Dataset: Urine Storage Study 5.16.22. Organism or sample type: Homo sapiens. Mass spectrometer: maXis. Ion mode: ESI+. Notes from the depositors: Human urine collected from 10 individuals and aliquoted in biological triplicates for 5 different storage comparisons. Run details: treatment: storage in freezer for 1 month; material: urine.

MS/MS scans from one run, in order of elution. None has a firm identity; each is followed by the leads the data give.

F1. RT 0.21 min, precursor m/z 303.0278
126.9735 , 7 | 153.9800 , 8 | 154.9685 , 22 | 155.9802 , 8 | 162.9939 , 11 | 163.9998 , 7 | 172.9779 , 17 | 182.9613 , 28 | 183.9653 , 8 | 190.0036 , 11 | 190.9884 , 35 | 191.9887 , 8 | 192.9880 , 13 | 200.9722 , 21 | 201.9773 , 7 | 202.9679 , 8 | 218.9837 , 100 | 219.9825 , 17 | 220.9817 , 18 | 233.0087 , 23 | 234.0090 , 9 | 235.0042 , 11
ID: Reads as inorganic or metal-containing ion. Confidence 0.80.

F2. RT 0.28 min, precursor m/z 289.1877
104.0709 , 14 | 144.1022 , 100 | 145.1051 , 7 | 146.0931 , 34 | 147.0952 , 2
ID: Ranked ion formulas (unconfirmed): C12H25N4O4+, score 0.79. Top candidate: [M+H]+ of C12H24N4O4. Assuming C12H25N4O4+: fragments: 146.0931 C5H12N3O2+, 144.1022 C7H14NO2+, 104.0709 C4H10NO2+. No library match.

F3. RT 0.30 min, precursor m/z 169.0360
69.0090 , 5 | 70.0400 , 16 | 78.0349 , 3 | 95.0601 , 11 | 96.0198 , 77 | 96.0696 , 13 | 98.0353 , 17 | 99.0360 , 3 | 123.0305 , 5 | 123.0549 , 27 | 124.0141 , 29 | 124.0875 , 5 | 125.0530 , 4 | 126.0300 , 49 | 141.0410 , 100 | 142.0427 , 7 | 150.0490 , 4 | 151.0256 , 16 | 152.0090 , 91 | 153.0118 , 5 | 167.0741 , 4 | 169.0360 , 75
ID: [M+H]+ of C5H4N4O3, probably Uric acid, O=c1[nH]c(=O)c2[nH]c(O)nc2[nH]1. Class: Imidazopyrimidines. Confidence 0.84.
Peak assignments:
- 69.0090 = C2HN2O+ (loss of C3H4N2O2)
- 96.0198 = C3H2N3O+ (loss of C2H3NO2)
- 98.0353 = C3H4N3O+ (loss of C2HNO2)
- 124.0141 = C4H2N3O2+ (loss of CH3NO)
- 126.0300 = C4H4N3O2+ (loss of HNCO)
- 141.0410 = C4H5N4O2+ (loss of CO)
- 151.0256 = C5H3N4O2+ (loss of H2O)
- 169.0360 = C5H5N4O3+ precursor
Candidates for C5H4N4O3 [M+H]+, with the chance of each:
- Uric acid, O=c1[nH]c(=O)c2[nH]c(O)nc2[nH]1, p=84%
- 2,4-dihydro-1H-pyrazolo[4,3-d]pyrimidine-3,5,7-trione, O=c1[nH]c(=O)c2[nH][nH]c(=O)c2[nH]1, p=4%
- something else, p=12%

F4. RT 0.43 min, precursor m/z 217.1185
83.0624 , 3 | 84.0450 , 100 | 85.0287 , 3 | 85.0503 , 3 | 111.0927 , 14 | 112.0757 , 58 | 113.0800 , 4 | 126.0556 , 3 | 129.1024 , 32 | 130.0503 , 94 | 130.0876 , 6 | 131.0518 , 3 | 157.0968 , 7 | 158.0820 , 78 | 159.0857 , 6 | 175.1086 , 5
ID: Tentatively N-acetyltheanine, CCNC(=O)CCC(NC(C)=O)C(=O)O (C9H16N2O4, [M+H]+). Class: Carboxylic acids and derivatives. Confidence 0.52.
Peak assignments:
- 84.0450 = C4H6NO+ (loss of C5H11NO3)
- 111.0927 = C6H11N2+ (loss of C3H6O4)
- 112.0757 = C6H10NO+ (loss of C3H7NO3)
- 129.1024 = C6H13N2O+ (loss of C3H4O3)
- 130.0503 = C5H8NO3+ (loss of C4H9NO)
- 130.0876 = C6H12NO2+ (loss of C3H5NO2)
- 157.0968 = C7H13N2O2+ (loss of C2H4O2)
- 158.0820 = C7H12NO3+ (loss of C2H5NO)
- 175.1086 = C7H15N2O3+ (loss of C2H2O)
Candidates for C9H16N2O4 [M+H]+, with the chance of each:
- N-acetyltheanine, CCNC(=O)CCC(NC(C)=O)C(=O)O, p=52%
- something else, p=48%

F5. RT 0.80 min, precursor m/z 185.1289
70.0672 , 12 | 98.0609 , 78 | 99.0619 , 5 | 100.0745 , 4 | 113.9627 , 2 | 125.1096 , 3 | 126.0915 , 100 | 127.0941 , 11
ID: [M+H]+ of C9H16N2O2, probably N-[3-(2-oxopyrrolidin-1-yl)propyl]acetamide, CC(=O)NCCCN1CCCC1=O. Class: Pyrrolidines. Confidence 0.77.
Peak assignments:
- 98.0609 = C5H8NO+ (loss of C4H9NO)
- 126.0915 = C7H12NO+ (piece *CCCN1CCCC1=O)
Candidates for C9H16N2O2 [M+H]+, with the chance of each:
- N-[3-(2-oxopyrrolidin-1-yl)propyl]acetamide, CC(=O)NCCCN1CCCC1=O, p=77%
- something else, p=23%

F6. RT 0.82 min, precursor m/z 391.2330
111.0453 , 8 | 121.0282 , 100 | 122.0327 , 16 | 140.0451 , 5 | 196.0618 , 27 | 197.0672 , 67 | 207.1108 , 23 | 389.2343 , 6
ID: Tentative composition C18H32N4NaO4+. Confidence 0.73.
Peak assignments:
- 111.0453 = C6H7O2+
- 121.0282 = C7H5O2+
- 196.0618 = C9H10NO4+ (loss of C9H22N3Na)
- 197.0672 = C7H9N4O3+ (loss of C11H23NaO)
- 207.1108 = C9H16N2NaO2+ (loss of C9H16N2O2)
Candidates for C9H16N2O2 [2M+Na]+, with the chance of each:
- 3-methyl-6-(2-methylpropyl)piperazine-2,5-dione, CC(C)CC1NC(=O)C(C)NC1=O, p=8%
- 3,3-dimethyl-6-propan-2-ylpiperazine-2,5-dione, CC(C)C1NC(=O)C(C)(C)NC1=O, p=5%
- 3-[(2S)-Butan-2-yl]-6-methylpiperazine-2,5-dione, CCC(C)C1NC(=O)C(C)NC1=O, p=4%
- something else, p=83%

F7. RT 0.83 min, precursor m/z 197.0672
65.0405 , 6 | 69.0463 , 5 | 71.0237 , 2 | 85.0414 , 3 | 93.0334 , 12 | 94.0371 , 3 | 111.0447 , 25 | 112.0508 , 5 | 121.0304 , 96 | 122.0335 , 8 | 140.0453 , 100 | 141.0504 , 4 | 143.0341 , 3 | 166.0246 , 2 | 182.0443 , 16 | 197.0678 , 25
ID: Tentatively 1,7-dimethyluric acid, Cn1c(=O)[nH]c2[nH]c(=O)n(C)c2c1=O (C7H8N4O3, [M+H]+). Class: Imidazopyrimidines. Confidence 0.63.
Peak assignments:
- 140.0453 = C5H6N3O2+ (loss of C2H3NO)
- 182.0443 = C6H6N4O3+•
- 197.0678 = C7H9N4O3+ precursor
Candidates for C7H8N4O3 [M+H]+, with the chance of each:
- 1,7-dimethyluric acid, Cn1c(=O)[nH]c2[nH]c(=O)n(C)c2c1=O, p=63%
- 1,3-dimethyluric acid, Cn1c(=O)c2[nH]c(=O)[nH]c2n(C)c1=O, p=4%
- something else, p=33%

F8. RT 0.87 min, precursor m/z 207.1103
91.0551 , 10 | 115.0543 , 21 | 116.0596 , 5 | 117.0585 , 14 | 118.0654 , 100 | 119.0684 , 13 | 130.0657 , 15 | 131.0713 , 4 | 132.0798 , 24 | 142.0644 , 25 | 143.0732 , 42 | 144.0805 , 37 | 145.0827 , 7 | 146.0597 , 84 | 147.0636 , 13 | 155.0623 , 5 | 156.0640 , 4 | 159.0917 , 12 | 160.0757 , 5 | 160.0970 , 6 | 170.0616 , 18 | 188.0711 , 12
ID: No confident formula. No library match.

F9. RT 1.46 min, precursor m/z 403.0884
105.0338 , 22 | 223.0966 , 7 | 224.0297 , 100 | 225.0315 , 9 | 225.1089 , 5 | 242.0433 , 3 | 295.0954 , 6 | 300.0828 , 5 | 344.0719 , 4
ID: Ranked ion formulas (unconfirmed): C13H21N2NaO9P+, score 0.23. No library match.

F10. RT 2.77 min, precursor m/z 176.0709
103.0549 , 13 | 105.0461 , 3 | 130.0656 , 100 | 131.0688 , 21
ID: [M+H]+ of C10H9NO2, probably Indole-3-acetic acid, O=C(O)Cc1c[nH]c2ccccc12. Class: Indoles and derivatives. Confidence 0.71.
Peak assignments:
- 103.0549 = C8H7+ (loss of C2H3NO2)
- 130.0656 = C9H8N+ indolylmethyl (quinolinium)
Candidates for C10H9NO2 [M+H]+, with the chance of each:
- Indole-3-acetic acid, O=C(O)Cc1c[nH]c2ccccc12, p=71%
- something else, p=29%

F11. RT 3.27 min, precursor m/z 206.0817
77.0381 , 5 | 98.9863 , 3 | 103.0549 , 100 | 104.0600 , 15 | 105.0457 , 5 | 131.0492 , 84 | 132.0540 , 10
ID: Tentative composition C11H12NO3+. This spectrum alone may not be enough to confirm it. Confidence 0.73.
Peak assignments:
- 77.0381 = C6H5+ (loss of C5H7NO3)
- 103.0549 = C8H7+ (loss of C3H5NO3)
- 131.0492 = C9H7O+ (loss of C2H5NO2)

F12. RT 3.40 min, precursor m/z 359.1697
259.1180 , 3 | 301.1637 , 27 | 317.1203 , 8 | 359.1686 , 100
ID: Likely formula C15H28O8 ([M+Na]+, ion C15H28NaO8+). Confidence 0.74.
Peak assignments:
- 259.1180 = C12H19O6+ (loss of C3H9NaO2)
- 301.1637 = C13H26NaO6+ (loss of C2H2O2)
- 359.1686 = C15H28NaO8+ precursor
Candidates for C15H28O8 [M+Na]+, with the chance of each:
- C=CCOCCOCCOCCOCCOCCOCC(=O)O, p=45%
- something else, p=55%

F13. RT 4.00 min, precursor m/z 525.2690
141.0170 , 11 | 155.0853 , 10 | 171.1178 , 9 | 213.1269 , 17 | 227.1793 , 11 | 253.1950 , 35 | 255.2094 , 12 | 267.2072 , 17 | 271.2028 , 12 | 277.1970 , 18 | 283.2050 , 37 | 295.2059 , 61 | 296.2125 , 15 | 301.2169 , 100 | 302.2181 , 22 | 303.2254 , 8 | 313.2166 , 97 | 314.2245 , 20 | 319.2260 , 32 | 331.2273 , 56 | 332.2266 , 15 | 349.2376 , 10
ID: Likely formula C27H40O10 ([M+H]+, ion C27H41O10+). Class: Steroids and steroid derivatives. Confidence 0.78.
Peak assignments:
- 155.0853 = C12H11+
- 171.1178 = C13H15+
- 227.1793 = C17H23+
- 253.1950 = C19H25+
- 277.1970 = C21H25+
- 295.2059 = C21H27O+
- 301.2169 = C20H29O2+
- 313.2166 = C21H29O2+
- 314.2245 = C21H30O2+•
- 331.2273 = C21H31O3+ (loss of C6H10O7)
- 349.2376 = C21H33O4+ (loss of C6H8O6)
Candidates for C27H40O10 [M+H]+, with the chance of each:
- CC12CC(=O)C3C(CCC4CC(O)CCC43C)C1CCC2C(=O)COC1OC(C(=O)O)C(O)C(O)C1O, p=8%
- CC12CC(=O)C3C(CCC4CC(OC5OC(C(=O)O)C(O)C(O)C5O)CCC43C)C1CCC2C(=O)CO, p=7%
- CC12CCC(=O)CC1CCC1C2CCC2(C)C1CCC2(O)C(=O)COC1OC(C(=O)O)C(O)C(O)C1O (in silico), p=3%
- something else, p=82%

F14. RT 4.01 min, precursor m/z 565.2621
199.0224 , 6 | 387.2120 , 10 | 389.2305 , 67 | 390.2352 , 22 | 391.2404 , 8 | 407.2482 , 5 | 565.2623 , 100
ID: Tentative composition C27H42NaO11+. This scan alone may not settle the call. Confidence 0.72.
Peak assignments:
- 199.0224 = C6H8NaO6+
- 389.2305 = C21H34NaO5+ (loss of C6H8O6)
- 565.2623 = C27H42NaO11+ precursor
Candidates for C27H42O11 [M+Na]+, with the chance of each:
- Cortolone-3-glucuronide, CC12CC(OC3OC(C(=O)O)C(O)C(O)C3O)CCC1CCC1C2C(=O)CC2(C)C1CCC2(O)C(O)CO, p=29%
- CC12CCC(O)CC1CCC1C2C(O)CC2(C)C1CCC2(O)C(=O)COC1OC(C(=O)O)C(O)C(O)C1O, p=4%
- CC12CCC(OC3OC(C(=O)O)C(O)C(O)C3O)CC1CCC1C2C(O)CC2(C)C1CCC2(O)C(=O)CO, p=3%
- something else, p=64%

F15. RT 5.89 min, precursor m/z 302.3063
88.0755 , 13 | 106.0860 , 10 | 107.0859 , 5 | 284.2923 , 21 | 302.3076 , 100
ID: Composition C18H40NO2+; not identified further. Confidence 1.00.
Peak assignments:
- 107.0859 = C8H11+ (loss of C10H29NO2)
- 302.3076 = C18H40NO2+ precursor

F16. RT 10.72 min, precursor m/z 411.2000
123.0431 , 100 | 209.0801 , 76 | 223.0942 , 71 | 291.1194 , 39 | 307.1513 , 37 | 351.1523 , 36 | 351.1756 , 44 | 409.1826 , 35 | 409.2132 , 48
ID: Tentative composition C19H32NaO8+. This spectrum alone may not be enough to confirm it.
